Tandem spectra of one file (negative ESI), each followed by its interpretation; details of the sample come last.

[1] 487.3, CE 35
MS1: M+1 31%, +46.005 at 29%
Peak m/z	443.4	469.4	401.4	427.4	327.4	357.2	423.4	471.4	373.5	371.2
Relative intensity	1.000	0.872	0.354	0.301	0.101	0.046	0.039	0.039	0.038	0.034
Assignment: Tentative composition C30H47O5-. This spectrum alone may not be enough to confirm it. It comes off at 87.2 min.

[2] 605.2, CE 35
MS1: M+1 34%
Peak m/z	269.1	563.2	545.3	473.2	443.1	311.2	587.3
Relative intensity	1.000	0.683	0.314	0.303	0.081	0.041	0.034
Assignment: Tentative composition C28H29O15-. This spectrum alone may not be enough to confirm it. It comes off at 87.3 min.

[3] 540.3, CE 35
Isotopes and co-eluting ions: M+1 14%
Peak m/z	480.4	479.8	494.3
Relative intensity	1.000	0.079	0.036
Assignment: The ion is C25H51NO9P-. This scan alone may not settle the call. It comes off at 87.3 min.

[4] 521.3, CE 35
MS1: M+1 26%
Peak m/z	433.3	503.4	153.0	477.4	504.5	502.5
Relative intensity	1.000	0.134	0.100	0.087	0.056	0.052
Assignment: Tentative composition C24H43NO9P-. The selected precursor is its M+1 isotope peak. It comes off at 87.3 min.

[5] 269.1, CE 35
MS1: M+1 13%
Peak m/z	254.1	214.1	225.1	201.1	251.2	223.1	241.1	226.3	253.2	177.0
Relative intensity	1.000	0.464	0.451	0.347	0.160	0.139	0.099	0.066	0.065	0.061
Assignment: Tentative composition C16H13O4-. This scan alone may not settle the call. It comes off at 87.4 min.

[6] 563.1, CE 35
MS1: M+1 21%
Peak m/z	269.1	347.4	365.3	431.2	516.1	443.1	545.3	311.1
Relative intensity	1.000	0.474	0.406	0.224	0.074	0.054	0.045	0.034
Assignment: Tentative composition C26H27O14-. This scan alone may not settle the call. It comes off at 87.7 min.

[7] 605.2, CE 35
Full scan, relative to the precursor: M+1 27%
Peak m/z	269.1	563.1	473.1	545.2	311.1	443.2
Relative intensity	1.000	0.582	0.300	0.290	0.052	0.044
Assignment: The ion is C28H29O15-. This scan alone may not settle the call. It comes off at 87.7 min.

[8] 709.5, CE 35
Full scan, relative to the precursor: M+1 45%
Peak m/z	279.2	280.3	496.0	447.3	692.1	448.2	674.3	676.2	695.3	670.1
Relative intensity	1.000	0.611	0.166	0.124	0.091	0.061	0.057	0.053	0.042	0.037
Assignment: [M-H]- of C40H71O8P; a weak lead is CCCCCC=CCC=CCCCCCCCC(=O)OCC(COP(=O)(O)OC)OC(=O)CCCCCCCC=CCC=CCCCCC or something close to it. This scan alone may not settle the call. It comes off at 87.8 min.
Candidates for C40H71O8P [M-H]-, with the chance of each: CCCCCC=CCC=CCCCCCCCC(=O)OCC(COP(=O)(O)OC)OC(=O)CCCCCCCC=CCC=CCCCCC: 0.13; CCCCC=CCC=CCCCCCCCC(=O)OCC(COP(=O)(O)OCC)OC(=O)CCCCCCCC=CCC=CCCCCC: 0.09; CCCC=CCC=CCCCCCCCC(=O)OCC(COP(=O)(O)OCCC)OC(=O)CCCCCCCC=CCC=CCCCCC: 0.04; not listed: 0.74

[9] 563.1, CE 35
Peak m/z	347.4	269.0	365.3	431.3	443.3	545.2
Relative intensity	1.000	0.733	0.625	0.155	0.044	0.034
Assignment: Tentative composition C26H27O14-. This scan alone may not settle the call. The spectrum may be mixed. It comes off at 88.0 min.

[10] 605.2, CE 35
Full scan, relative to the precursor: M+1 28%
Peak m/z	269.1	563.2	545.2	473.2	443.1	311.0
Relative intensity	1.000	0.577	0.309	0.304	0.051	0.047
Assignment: Tentative composition C28H29O15-. This scan alone may not settle the call. It comes off at 88.1 min.

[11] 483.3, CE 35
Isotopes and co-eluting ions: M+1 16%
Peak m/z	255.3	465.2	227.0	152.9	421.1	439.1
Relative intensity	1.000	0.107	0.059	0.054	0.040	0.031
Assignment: Tentative composition C22H44O9P-. This scan alone may not settle the call. It comes off at 88.4 min.

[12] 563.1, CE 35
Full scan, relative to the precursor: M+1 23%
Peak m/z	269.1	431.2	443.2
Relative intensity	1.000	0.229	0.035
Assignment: The ion is C26H27O14-. This scan alone may not settle the call. It comes off at 88.6 min.

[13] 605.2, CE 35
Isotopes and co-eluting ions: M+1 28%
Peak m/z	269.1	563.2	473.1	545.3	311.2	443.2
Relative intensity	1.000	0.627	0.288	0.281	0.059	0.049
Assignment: The ion is C28H29O15-. This scan alone may not settle the call. It comes off at 88.6 min.

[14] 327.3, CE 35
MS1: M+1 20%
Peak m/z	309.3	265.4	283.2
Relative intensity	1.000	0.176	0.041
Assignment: Tentative composition C19H35O4-. This spectrum alone may not be enough to confirm it. It comes off at 88.9 min.

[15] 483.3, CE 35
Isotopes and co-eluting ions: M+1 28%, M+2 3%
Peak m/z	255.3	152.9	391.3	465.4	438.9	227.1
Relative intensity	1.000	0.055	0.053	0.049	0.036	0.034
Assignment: Tentative composition C22H44O9P-. This scan alone may not settle the call. It comes off at 88.9 min.

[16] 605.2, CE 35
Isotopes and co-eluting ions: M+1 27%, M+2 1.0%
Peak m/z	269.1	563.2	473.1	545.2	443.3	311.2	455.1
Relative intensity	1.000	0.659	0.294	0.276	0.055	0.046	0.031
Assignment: Tentative composition C28H29O15-. This scan alone may not settle the call. It comes off at 89.0 min.

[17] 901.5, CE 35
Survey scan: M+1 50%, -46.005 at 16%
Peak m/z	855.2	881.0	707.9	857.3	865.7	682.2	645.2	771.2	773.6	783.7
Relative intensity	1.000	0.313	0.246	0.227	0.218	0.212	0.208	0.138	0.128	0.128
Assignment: Tentative composition C45H73O18-. This scan alone may not settle the call. It comes off at 89.0 min.

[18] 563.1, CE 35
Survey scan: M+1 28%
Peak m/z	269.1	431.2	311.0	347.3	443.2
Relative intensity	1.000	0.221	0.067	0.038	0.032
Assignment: Tentative composition C26H27O14-. This scan alone may not settle the call. It comes off at 89.0 min.

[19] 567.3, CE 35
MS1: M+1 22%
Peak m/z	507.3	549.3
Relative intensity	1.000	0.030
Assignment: Tentative composition C27H53NO9P-. The selected precursor is its M+1 isotope peak. It comes off at 89.3 min.

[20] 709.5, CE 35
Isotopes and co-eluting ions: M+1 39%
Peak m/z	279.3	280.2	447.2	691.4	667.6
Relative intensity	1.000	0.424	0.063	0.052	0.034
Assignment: Tentative composition C40H70O8P-. This scan alone may not settle the call. It comes off at 89.4 min.

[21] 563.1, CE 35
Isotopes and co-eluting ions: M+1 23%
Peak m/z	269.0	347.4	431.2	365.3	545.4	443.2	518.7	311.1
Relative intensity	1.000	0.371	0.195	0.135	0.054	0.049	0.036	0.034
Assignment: Tentative composition C26H27O14-. This scan alone may not settle the call. It comes off at 89.5 min.

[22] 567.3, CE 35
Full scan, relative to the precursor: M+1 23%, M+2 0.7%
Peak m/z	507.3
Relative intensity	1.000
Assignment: Tentative composition C27H53NO9P-. The selected precursor is its M+1 isotope peak. It comes off at 89.7 min.

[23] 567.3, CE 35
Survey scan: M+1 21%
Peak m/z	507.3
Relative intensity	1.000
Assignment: Tentative composition C27H53NO9P-. The selected precursor is its M+1 isotope peak. It comes off at 89.7 min.

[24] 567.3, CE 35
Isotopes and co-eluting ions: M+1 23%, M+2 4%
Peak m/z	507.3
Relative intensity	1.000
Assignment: Tentative composition C27H53NO9P-. The selected precursor is its M+1 isotope peak. It comes off at 89.8 min.

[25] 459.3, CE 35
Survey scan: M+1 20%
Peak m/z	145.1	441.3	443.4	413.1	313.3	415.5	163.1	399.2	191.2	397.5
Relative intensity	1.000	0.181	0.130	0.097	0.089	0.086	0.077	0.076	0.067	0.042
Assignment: Tentative composition C27H39O6-. This scan alone may not settle the call. It comes off at 89.8 min.

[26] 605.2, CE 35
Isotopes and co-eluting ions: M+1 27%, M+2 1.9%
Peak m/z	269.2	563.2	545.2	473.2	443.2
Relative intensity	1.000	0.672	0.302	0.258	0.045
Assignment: Tentative composition C28H29O15-. This scan alone may not settle the call. It comes off at 89.9 min.

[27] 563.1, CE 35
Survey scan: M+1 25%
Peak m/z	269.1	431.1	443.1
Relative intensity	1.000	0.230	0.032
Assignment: Tentative composition C26H27O14-. This spectrum alone may not be enough to confirm it. It comes off at 90.1 min.

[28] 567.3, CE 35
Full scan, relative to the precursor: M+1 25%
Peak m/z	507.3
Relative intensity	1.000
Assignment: Tentative composition C33H47N2O6-. This scan alone may not settle the call. It comes off at 90.2 min.

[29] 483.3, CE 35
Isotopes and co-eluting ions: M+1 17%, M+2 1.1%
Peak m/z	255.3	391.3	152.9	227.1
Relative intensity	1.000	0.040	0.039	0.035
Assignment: Tentative composition C22H44O9P-. This scan alone may not settle the call. It comes off at 90.2 min.

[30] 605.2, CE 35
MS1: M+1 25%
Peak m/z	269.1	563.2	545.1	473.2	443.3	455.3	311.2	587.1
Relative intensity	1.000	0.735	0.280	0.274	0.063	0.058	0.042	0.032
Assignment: Tentative composition C28H29O15-. This scan alone may not settle the call. It comes off at 90.5 min.

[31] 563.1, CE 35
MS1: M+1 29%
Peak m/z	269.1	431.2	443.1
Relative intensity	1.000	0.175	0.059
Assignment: The ion is C26H27O14-. This scan alone may not settle the call. It comes off at 90.6 min.

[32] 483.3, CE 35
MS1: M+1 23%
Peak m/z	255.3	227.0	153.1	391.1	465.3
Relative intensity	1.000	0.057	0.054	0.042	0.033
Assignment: Tentative composition C22H44O9P-. This scan alone may not settle the call. It comes off at 90.7 min.

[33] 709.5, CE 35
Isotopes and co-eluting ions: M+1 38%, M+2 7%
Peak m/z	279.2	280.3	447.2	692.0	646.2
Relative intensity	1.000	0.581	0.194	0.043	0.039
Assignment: Likely CCCCCC=CCC=CCCCCCCCC(=O)OCC(COP(=O)(O)OC)OC(=O)CCCCCCCC=CCC=CCCCCC or a close isomer (C40H71O8P, [M-H]-). This scan alone may not settle the call. It comes off at 90.9 min.
Candidates for C40H71O8P [M-H]-, with the chance of each: CCCCC=CCC=CCCCCCCCC(=O)OCC(COP(=O)(O)OCC)OC(=O)CCCCCCCC=CCC=CCCCCC: 0.10; CCCCCC=CCC=CCCCCCCCC(=O)OCC(COP(=O)(O)OC)OC(=O)CCCCCCCC=CCC=CCCCCC: 0.05; not listed: 0.85

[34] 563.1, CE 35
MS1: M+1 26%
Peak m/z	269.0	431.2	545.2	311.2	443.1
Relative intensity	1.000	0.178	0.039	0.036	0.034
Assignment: The ion is C26H27O14-. This scan alone may not settle the call. It comes off at 90.9 min.
Candidates for C26H28O14 [M-H]-, with the chance of each: Apiin, O=c1cc(-c2ccc(O)cc2)oc2cc(OC3OC(CO)C(O)C(O)C3OC3OCC(O)(CO)C3O)cc(O)c12: 0.12; O=c1cc(-c2ccc(O)cc2)oc2cc(OC3OC(CO)C(OC4OCC(O)(CO)C4O)C(O)C3O)cc(O)c12: 0.03; not listed: 0.85

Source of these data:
Listed for the study as a whole: Petroselinum crispum, blank sample
Acquired on: LTQ-FT (Thermo Fisher Scientific)
Sample metadata: treatment: greenhouse grown, 15N labeled; cultivar: Paramount; organism: Petroselinum crispum
Title: LC-MS analysis of parsley
